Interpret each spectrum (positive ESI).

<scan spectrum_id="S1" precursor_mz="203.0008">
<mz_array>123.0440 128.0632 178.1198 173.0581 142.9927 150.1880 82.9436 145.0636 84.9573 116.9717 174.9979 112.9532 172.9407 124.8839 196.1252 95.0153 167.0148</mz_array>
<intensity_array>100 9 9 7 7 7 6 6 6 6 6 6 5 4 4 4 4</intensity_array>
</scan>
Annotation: Losses from the precursor: SO3 to 123.0440. Small ions: 123.0440 C7H7O2+. Candidate ion formulas, none certain: C7H7O5S+ 0.45. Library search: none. Elutes at 296 s.

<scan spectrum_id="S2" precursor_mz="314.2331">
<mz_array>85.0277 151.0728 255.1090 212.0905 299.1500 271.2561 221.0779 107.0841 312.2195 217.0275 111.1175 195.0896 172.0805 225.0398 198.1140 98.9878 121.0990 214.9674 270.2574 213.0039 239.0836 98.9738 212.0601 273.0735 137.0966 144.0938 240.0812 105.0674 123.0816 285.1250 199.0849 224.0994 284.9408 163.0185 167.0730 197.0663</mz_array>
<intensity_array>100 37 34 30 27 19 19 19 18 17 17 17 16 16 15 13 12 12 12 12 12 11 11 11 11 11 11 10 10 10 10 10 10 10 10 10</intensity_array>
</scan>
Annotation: Small ions: 85.0277 C4H5O2+. No formula scored well. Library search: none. Elutes at 286 s.

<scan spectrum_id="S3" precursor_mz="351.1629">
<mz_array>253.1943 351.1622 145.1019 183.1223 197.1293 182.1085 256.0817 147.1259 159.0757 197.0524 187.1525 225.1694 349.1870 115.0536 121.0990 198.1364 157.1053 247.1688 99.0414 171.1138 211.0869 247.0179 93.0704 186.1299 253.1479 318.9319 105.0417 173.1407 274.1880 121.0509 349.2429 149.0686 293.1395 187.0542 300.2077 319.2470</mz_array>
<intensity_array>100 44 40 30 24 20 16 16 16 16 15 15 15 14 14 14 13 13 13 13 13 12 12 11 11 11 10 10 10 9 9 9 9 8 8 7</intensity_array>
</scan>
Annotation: Best ion formula, uncertain: C19H27O4S+. This scan alone may not settle the call. Elutes at 301 s.

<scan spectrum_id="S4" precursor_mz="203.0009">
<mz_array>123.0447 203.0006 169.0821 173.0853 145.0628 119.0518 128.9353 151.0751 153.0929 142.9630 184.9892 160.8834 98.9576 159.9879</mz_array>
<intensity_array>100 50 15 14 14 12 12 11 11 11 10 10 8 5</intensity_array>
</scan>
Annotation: Losses from the precursor: H2O to 184.9892, SO3 to 123.0447. No formula scored well. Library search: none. Elutes at 297 s.

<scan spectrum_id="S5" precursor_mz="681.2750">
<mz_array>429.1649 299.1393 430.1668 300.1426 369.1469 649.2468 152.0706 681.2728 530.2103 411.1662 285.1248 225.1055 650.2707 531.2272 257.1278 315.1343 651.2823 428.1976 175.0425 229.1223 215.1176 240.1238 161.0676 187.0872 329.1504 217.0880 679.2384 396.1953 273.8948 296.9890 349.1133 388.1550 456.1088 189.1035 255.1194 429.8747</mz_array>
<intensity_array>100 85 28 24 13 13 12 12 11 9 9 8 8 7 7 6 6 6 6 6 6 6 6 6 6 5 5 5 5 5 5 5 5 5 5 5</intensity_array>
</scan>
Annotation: Losses from the precursor: CH4O to 649.2468. Small ions: 152.0706 C8H10NO2+. No formula scored well. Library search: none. Elutes at 288 s.

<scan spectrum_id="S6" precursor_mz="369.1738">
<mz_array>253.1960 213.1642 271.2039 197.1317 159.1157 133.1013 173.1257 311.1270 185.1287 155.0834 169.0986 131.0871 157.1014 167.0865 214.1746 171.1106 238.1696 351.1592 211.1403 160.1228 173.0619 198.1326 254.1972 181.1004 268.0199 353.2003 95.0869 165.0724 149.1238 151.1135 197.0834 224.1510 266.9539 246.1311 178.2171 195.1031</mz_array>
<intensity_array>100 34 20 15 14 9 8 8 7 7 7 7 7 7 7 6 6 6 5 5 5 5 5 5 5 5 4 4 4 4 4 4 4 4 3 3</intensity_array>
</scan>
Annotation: Best ion formula, uncertain: C19H29O5S+. This scan alone may not settle the call. Elutes at 300 s.

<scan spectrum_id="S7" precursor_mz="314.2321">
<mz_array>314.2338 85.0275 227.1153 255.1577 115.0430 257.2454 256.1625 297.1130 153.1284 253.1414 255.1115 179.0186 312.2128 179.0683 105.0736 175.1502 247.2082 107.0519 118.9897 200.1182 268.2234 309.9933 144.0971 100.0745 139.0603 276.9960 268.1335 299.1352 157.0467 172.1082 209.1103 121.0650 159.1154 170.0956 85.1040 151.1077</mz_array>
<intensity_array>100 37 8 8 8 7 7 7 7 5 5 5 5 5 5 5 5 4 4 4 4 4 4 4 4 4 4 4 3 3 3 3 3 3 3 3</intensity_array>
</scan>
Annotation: Losses from the precursor: C3H9N to 255.1577. No formula scored well. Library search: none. Elutes at 297 s.

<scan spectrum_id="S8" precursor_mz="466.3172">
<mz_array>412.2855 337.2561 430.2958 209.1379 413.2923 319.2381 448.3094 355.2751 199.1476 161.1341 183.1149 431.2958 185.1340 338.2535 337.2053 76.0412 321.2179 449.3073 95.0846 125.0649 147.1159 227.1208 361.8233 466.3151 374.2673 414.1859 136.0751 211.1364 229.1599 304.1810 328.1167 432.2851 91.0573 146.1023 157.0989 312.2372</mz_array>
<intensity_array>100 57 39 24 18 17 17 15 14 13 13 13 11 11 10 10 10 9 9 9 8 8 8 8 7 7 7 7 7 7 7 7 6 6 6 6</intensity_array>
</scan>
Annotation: The ion is C26H44NO6+. Elutes at 292 s.

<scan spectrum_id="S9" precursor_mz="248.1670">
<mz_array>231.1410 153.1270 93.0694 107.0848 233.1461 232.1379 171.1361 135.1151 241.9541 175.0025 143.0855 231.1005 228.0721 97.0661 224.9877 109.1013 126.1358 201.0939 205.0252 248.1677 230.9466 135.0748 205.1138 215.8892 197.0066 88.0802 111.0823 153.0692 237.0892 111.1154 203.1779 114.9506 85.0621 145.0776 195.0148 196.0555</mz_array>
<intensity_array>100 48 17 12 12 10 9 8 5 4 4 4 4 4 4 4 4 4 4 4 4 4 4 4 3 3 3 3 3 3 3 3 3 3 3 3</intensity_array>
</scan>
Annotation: Best ion formula, uncertain: C12H26NO2S+. This scan alone may not settle the call. Estimated probability 0.77. Elutes at 285 s.
Peak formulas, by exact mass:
m/z 93.0694 C7H9+
m/z 107.0848 C8H11+
m/z 153.1270 C10H17O+ (loss of C2H9NOS)
m/z 231.1410 C12H23O2S+ (loss of NH3)
m/z 248.1677 C12H26NO2S+ precursor

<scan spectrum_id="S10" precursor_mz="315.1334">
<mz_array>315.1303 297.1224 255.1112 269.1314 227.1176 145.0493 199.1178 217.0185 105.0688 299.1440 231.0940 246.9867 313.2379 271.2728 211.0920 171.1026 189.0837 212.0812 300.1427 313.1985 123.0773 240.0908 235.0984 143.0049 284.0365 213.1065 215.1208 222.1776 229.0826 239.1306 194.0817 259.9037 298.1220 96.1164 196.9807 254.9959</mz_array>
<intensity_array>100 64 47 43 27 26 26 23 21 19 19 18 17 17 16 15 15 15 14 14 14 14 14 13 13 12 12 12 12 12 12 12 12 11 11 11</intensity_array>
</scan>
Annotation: Losses from the precursor: H2O to 297.1224, C2H4O2 to 255.1112. No formula scored well. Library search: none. Elutes at 279 s.

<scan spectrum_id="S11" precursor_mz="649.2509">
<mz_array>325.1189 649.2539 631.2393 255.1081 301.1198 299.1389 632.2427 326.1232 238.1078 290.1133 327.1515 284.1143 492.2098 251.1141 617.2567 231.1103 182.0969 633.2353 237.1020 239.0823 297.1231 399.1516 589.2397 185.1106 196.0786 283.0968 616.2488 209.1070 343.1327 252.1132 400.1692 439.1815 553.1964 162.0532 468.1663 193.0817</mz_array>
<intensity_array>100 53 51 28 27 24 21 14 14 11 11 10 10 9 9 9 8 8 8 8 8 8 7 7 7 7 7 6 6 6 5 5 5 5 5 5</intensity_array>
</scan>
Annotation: Losses from the precursor: H2O to 631.2393. No formula scored well. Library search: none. Elutes at 284 s.

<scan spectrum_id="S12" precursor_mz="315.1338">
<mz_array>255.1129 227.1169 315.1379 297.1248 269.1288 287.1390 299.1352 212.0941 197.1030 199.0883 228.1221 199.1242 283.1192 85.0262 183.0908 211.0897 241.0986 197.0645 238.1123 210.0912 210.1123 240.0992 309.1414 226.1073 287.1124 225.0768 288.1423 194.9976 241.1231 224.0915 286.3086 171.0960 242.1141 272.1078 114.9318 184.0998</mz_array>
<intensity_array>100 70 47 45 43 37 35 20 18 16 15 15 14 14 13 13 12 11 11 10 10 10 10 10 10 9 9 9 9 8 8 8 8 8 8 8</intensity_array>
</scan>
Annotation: C17H19N2O4+; most likely C17H18N2O4 as [M+H]+. No structure assigned. Elutes at 294 s.

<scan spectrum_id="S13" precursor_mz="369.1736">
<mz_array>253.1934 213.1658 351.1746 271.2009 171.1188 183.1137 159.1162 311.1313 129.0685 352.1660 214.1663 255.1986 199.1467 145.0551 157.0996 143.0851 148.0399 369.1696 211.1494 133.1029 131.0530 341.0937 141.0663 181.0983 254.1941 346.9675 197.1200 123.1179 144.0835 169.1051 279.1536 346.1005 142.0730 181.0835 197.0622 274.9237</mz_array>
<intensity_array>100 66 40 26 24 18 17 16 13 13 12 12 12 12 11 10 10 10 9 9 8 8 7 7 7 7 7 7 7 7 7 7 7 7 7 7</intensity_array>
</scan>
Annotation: Best ion formula, uncertain: C19H29O5S+. Much of the strong signal is not assigned to this ion. Elutes at 301 s.

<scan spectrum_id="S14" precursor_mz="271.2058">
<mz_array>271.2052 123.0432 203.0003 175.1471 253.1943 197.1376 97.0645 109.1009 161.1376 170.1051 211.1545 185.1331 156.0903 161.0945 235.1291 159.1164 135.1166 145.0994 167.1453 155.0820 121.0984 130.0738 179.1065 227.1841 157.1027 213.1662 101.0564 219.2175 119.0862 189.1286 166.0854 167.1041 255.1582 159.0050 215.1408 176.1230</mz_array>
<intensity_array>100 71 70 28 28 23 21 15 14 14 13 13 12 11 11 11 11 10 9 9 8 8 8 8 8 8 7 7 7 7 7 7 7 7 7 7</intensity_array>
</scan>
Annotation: The ion is C19H27O+. This scan alone may not settle the call. Much of the strong signal is not assigned to this ion. Elutes at 300 s.

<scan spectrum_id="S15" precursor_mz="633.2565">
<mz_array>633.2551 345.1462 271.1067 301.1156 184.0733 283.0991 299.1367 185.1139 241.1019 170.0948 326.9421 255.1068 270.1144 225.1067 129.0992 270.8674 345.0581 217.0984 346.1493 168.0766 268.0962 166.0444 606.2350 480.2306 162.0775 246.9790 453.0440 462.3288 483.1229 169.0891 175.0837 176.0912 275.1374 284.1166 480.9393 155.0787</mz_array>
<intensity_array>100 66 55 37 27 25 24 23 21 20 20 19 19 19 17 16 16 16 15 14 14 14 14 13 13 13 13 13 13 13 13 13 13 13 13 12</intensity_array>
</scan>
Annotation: Small ions: 168.0766 C7H10N3O2+. No formula scored well. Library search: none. Elutes at 292 s.

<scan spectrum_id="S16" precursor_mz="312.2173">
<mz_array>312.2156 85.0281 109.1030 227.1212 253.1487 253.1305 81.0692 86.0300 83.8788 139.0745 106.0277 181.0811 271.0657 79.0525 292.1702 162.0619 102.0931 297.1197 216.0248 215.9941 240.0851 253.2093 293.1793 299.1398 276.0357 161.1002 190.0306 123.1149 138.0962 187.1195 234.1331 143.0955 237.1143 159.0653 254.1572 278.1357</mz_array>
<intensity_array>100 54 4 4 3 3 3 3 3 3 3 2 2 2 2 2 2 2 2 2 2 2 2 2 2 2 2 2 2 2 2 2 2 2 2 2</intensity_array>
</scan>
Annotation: The ion is C17H30NO4+. This scan alone may not settle the call. Estimated probability 0.95. Elutes at 283 s.
Peak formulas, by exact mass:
m/z 81.0692 C6H9+
m/z 85.0281 C4H5O2+
m/z 106.0277 C6H4NO+
m/z 139.0745 C8H11O2+
m/z 312.2156 C17H30NO4+ precursor

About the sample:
Organism: Homo sapiens
Mass spectrometer: maXis 4G
Preparation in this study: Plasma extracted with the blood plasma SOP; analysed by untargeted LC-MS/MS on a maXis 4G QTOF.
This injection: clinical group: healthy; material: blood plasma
Project: Nobel twin study blood plasma
